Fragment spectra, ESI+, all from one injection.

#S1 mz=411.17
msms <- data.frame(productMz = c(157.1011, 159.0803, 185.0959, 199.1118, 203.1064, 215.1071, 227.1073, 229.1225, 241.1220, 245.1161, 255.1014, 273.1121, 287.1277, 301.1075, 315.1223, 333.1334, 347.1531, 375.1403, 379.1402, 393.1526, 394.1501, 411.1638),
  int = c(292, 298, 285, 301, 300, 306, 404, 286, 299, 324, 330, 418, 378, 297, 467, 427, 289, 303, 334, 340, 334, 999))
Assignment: Probably not a sample metabolite as such: calcium adduct ion, CaC16H34NO6Cl+. Estimated probability 0.74. RT = 5.7 min

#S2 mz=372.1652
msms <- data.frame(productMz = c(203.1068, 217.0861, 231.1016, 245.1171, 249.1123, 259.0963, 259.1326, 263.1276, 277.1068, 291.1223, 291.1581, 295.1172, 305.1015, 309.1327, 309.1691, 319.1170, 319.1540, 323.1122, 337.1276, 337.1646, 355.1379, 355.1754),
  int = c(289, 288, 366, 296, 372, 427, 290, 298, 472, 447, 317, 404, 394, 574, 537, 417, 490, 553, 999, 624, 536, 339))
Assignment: Unknown. RT = 5.7 min

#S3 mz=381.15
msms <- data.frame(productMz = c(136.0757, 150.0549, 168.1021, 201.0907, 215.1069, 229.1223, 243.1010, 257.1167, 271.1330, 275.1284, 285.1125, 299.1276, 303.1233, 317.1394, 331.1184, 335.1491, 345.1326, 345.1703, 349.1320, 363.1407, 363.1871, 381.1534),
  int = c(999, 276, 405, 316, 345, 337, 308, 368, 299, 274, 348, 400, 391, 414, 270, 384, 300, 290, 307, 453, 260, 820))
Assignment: Fragments with one fitting formula: 168.1021 C9H14NO2+, 136.0757 C8H10NO+. Commonly read as 136.0757 (tyrosine immonium), though other structures fit. RT = 5.7 min

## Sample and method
Source given for the study: environmental samples
Mass spectrometer: Q Exactive
Preparation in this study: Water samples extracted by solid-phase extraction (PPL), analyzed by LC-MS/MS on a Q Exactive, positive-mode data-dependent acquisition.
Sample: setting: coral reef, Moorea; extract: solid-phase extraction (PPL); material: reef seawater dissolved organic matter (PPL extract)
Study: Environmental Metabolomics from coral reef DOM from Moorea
